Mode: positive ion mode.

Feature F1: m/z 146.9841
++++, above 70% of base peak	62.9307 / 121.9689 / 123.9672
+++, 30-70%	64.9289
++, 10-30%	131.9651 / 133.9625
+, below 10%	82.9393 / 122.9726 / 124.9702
Likely inorganic or metal-containing ion. Estimated probability 0.80. Retention time: 638 s.

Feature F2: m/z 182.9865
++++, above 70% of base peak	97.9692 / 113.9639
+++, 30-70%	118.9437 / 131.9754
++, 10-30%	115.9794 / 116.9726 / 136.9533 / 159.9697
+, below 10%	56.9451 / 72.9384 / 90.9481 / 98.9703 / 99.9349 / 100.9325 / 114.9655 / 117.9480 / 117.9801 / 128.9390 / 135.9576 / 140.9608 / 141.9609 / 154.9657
Likely inorganic or metal-containing ion. Estimated probability 0.80. Retention time: 40 s.

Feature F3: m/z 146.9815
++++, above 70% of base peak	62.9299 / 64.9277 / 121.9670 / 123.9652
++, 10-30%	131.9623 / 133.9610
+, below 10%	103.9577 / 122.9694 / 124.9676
Likely inorganic or metal-containing ion. Estimated probability 0.80. Retention time: 729 s.

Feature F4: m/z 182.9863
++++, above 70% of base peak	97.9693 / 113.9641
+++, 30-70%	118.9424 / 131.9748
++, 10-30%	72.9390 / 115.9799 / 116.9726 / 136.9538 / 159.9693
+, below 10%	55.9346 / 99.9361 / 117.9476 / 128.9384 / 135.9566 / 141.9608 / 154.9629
Likely inorganic or metal-containing ion. Estimated probability 0.80. Retention time: 160 s.

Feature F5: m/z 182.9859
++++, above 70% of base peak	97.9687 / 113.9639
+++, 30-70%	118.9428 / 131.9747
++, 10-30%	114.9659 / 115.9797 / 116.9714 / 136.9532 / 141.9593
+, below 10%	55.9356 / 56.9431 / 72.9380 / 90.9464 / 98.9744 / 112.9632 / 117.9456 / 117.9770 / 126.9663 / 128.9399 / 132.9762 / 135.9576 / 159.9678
Likely inorganic or metal-containing ion. Estimated probability 0.80. Retention time: 102 s.

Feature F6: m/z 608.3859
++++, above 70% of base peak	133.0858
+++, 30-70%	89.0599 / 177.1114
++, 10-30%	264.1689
[M+NH4]+ of C26H54O14, probably HO-PEG13-OH, OCCOCCOCCOCCOCCOCCOCCOCCOCCOCCOCCOCCOCCO. Class: Organooxygen compounds. Estimated probability 0.90. Retention time: 227 s.
Ranked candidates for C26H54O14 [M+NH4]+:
- HO-PEG13-OH, OCCOCCOCCOCCOCCOCCOCCOCCOCCOCCOCCOCCOCCO 0.90
- none of these 0.10
Peaks:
- 177.1114 C8H17O4+
- 133.0858 C6H13O3+
- 89.0599 C4H9O2+

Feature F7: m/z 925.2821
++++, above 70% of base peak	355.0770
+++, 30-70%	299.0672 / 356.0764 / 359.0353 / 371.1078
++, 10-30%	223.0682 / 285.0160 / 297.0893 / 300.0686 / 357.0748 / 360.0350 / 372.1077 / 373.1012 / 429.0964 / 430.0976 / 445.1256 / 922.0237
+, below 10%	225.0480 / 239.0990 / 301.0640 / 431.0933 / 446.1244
Likely siloxane background ion. Estimated probability 0.95. Retention time: 675 s.

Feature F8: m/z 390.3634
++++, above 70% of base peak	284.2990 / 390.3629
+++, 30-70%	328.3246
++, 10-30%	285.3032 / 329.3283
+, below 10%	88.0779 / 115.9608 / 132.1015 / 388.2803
Ion formula C22H48NO4+; adduct and structure open. Retention time: 387 s.

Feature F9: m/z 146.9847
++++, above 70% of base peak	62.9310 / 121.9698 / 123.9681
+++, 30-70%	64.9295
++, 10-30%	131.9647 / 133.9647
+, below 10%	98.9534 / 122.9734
Likely inorganic or metal-containing ion. Estimated probability 0.80. Retention time: 546 s.

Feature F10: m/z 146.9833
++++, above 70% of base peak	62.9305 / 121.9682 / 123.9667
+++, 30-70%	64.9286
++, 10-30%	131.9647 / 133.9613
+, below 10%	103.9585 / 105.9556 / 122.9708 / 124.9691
Likely inorganic or metal-containing ion. Estimated probability 0.80. Retention time: 672 s.

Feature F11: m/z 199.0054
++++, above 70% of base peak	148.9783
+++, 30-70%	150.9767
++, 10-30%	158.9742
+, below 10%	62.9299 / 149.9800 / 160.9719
Likely inorganic or metal-containing ion. Estimated probability 0.80. Retention time: 730 s.

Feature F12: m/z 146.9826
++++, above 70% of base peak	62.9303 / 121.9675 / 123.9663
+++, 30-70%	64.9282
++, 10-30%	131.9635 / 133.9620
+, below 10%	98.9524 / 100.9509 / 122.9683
Likely inorganic or metal-containing ion. Estimated probability 0.80. Retention time: 701 s.

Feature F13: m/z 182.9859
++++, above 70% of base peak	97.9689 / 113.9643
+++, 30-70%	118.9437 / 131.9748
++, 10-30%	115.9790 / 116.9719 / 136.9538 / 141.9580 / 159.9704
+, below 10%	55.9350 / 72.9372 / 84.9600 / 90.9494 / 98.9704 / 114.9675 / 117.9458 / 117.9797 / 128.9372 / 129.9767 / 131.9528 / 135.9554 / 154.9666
Likely inorganic or metal-containing ion. Estimated probability 0.80. Retention time: 136 s.

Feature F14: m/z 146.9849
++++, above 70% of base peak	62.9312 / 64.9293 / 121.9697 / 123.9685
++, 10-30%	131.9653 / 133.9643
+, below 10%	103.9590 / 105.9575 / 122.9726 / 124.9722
Likely inorganic or metal-containing ion. Estimated probability 0.80. Retention time: 576 s.

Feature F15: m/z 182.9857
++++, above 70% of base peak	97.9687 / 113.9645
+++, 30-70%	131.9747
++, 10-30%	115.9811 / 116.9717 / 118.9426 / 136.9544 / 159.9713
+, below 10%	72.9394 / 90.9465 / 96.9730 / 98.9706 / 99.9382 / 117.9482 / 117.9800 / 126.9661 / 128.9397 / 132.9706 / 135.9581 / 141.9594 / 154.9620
Likely inorganic or metal-containing ion. Estimated probability 0.80. Retention time: 70 s.

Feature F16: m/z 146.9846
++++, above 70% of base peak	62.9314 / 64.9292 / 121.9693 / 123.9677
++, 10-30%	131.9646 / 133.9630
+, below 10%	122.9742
Likely inorganic or metal-containing ion. Estimated probability 0.80. Retention time: 608 s.

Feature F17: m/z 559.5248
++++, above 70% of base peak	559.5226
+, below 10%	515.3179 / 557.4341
Likely inorganic or metal-containing ion. A better scan would help confirm this. Estimated probability 0.74. Retention time: 698 s.

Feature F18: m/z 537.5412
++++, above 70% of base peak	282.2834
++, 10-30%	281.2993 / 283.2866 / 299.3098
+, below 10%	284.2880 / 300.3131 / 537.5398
Best ion formula, uncertain: C34H69N2O2+. A better scan would help confirm this. Some main peaks are unassigned, so the spectrum may be mixed. Retention time: 700 s.

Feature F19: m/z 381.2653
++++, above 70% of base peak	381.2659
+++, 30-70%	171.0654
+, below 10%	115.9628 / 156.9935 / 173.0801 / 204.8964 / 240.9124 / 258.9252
Ion C20H38NaO5+, likely [M+Na]+ of C20H38O5; structure open. Another ion of the same compound would help confirm this. Estimated probability 0.78. Retention time: 369 s.
Peaks:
- 381.2659 C20H38NaO5+ (precursor)
- 171.0654 C8H11O4+

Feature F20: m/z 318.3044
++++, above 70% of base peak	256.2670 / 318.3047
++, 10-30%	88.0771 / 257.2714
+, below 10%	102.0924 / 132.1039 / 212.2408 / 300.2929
Ion C18H40NO3+, likely [M+H]+ of C18H39NO3; structure open. Retention time: 343 s.

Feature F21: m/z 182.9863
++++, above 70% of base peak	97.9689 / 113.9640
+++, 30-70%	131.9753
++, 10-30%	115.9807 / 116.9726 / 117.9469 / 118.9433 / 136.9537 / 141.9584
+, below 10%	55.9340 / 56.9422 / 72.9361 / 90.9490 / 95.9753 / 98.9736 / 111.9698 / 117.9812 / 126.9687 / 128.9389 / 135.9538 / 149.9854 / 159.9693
Likely inorganic or metal-containing ion. Estimated probability 0.80. Retention time: 8 s.

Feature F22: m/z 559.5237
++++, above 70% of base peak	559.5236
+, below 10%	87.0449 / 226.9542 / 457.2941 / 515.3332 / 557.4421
Best ion formula, uncertain: C34H68N2NaO2+. Another ion of the same compound would help confirm this. Retention time: 699 s.

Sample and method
Acquired on: maXis
Sample: method: C18 RP-UHPLC, maXis Impact, positive mode; run type: blank
Accession: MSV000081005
